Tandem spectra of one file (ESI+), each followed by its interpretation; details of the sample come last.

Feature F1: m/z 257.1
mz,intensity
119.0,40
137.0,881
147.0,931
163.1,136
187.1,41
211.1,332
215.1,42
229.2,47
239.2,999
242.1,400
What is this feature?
Ion formula probably C15H13O4+. The call may need more than this one scan. Elutes at 19.7 min. Energy setting: 35.

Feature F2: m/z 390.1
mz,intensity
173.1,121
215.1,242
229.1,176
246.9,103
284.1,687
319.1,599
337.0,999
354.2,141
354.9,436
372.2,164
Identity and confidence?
Ion formula probably C16H24NO10+. The call may need more than this one scan. Elutes at 21.0 min. Energy setting: 35.

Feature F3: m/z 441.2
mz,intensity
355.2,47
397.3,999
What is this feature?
Ion formula probably C19H30NaO10+. The call may need more than this one scan. Elutes at 24.2 min. Energy setting: 35.

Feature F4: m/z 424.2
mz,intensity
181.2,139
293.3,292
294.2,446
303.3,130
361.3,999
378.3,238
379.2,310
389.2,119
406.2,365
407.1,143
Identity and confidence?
Ion formula probably C18H34NO10+. The call may need more than this one scan. Elutes at 19.9 min. Energy setting: 35.

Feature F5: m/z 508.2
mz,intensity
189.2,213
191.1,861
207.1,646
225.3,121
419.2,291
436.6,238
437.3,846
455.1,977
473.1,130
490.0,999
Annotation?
Ion formula probably C23H34N5O8+. The call may need more than this one scan. Elutes at 20.8 min. Energy setting: 35.

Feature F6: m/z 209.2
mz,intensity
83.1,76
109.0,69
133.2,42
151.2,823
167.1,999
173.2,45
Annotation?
Ion formula probably C13H21O2+. The call may need more than this one scan. Elutes at 21.8 min. Energy setting: 35.

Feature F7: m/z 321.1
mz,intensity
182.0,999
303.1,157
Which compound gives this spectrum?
Ion formula probably C16H21N2O5+. The call may need more than this one scan. Confidence 0.68. Elutes at 22.9 min. Energy setting: 35.

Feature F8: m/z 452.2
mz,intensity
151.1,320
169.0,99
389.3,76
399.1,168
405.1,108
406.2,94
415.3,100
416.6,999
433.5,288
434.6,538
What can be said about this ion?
Ion formula probably C19H34NO11+. The call may need more than this one scan. Elutes at 19.6 min. Energy setting: 35.

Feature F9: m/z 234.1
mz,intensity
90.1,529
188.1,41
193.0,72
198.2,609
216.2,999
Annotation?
Ion formula probably C10H20NO5+. The call may need more than this one scan. Elutes at 18.7 min. Energy setting: 35.

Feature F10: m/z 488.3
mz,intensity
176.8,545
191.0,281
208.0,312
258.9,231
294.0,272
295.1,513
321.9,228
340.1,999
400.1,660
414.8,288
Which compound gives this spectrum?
Ion formula probably C21H38N5O8+. The call may need more than this one scan. Elutes at 25.2 min. Energy setting: 35.

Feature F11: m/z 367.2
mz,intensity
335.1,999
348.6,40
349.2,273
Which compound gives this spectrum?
Ion formula probably C17H23N2O7+. The call may need more than this one scan. Elutes at 19.5 min. Energy setting: 35.

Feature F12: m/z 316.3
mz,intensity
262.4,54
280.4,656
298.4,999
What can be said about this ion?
Ion formula probably C18H38NO3+. The call may need more than this one scan. Elutes at 33.5 min. Energy setting: 35.

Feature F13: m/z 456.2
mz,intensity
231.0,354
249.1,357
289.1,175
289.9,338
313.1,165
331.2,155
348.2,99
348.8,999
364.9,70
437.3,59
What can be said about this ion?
Ion formula probably C19H38NO11+. The call may need more than this one scan. Elutes at 30.5 min. Energy setting: 35.

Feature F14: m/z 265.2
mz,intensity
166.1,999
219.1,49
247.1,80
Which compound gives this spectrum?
Ion formula probably C14H21N2O3+. The call may need more than this one scan. Elutes at 19.4 min. Energy setting: 35.

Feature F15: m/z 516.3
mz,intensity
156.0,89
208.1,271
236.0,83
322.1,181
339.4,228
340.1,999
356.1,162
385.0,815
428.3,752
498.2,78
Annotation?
Ion formula probably C22H46NO12+. The call may need more than this one scan. Elutes at 25.2 min. Energy setting: 35.

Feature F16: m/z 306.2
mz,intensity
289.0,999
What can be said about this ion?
Ion formula probably C14H28NO6+. The call may need more than this one scan. Elutes at 24.8 min. Energy setting: 35.

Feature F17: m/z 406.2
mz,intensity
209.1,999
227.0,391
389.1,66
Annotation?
Ion formula probably C19H36NO8+. The call may need more than this one scan. Confidence 0.83. Elutes at 20.3 min. Energy setting: 35.

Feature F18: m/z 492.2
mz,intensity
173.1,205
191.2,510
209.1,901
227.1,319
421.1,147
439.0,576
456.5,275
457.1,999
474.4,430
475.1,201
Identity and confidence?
Ion formula probably C22H38NO11+. The call may need more than this one scan. Elutes at 22.6 min. Energy setting: 35.

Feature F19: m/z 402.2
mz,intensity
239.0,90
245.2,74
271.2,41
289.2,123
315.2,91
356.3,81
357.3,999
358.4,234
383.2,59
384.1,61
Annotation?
Ion formula probably C18H28NO9+. The call may need more than this one scan. Elutes at 19.9 min. Energy setting: 35.

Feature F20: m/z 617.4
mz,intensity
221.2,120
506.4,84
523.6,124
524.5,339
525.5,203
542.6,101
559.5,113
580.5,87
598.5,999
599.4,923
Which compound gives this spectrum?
Ion formula probably C40H57O5+. The call may need more than this one scan. Elutes at 53.4 min. Energy setting: 35.

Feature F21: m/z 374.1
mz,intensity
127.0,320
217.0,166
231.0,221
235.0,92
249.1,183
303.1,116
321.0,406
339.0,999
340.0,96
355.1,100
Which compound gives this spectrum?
Ion formula probably C16H24NO9+. The call may need more than this one scan. Elutes at 22.9 min. Energy setting: 35.

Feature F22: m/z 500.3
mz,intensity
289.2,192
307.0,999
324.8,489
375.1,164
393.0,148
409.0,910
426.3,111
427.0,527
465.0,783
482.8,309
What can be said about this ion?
Ion formula probably C22H38N5O8+. The call may need more than this one scan. Elutes at 28.8 min. Energy setting: 35.

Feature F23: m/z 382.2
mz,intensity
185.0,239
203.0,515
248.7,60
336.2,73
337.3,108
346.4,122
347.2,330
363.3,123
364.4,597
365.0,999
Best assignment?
Ion formula probably C16H32NO9+. The call may need more than this one scan. Elutes at 18.9 min. Energy setting: 35.

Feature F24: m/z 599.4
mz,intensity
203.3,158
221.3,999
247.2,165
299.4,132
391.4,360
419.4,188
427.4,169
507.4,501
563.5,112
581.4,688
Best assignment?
Ion formula probably C40H55O4+. The call may need more than this one scan. Elutes at 34.2 min. Energy setting: 35.

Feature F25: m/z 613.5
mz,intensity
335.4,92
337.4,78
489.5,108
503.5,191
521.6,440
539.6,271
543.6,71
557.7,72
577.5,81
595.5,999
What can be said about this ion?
Ion formula probably C39H65O5+. The call may need more than this one scan. Elutes at 45.9 min. Energy setting: 35.

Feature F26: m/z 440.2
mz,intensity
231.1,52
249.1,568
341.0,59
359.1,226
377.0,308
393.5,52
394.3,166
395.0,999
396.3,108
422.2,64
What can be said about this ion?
Ion formula probably C20H34N5O6+. The call may need more than this one scan. Elutes at 20.9 min. Energy setting: 35.

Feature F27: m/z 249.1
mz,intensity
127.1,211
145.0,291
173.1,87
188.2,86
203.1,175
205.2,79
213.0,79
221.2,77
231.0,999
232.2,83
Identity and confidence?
Ion formula probably C9H13O8+. The call may need more than this one scan. Elutes at 18.8 min. Energy setting: 35.

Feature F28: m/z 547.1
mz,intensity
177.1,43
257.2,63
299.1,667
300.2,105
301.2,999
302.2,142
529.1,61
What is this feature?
Ion formula probably C26H27O13+. The call may need more than this one scan. Elutes at 27.4 min. Energy setting: 35.

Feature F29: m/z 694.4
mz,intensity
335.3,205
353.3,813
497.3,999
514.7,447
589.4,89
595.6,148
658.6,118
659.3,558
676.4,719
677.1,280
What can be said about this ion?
Ion formula probably C33H60NO14+. The call may need more than this one scan. Elutes at 36.8 min. Energy setting: 35.

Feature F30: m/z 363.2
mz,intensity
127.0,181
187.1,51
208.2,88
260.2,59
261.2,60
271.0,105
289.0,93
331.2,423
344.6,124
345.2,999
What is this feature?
Ion formula probably C18H23N2O6+. The call may need more than this one scan. Elutes at 21.1 min. Energy setting: 35.

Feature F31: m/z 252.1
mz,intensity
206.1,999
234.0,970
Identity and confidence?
Ion formula probably C12H14NO5+. The call may need more than this one scan. Confidence 0.77. Elutes at 23.3 min. Energy setting: 35.

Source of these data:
Listed for the study as a whole: Medicago truncatula, blank sample
Mass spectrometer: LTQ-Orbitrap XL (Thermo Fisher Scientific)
Sample: organism: Medicago truncatula; tissue: shoot; cultivar: Jemalong A17; treatment: Unlabeled
Title: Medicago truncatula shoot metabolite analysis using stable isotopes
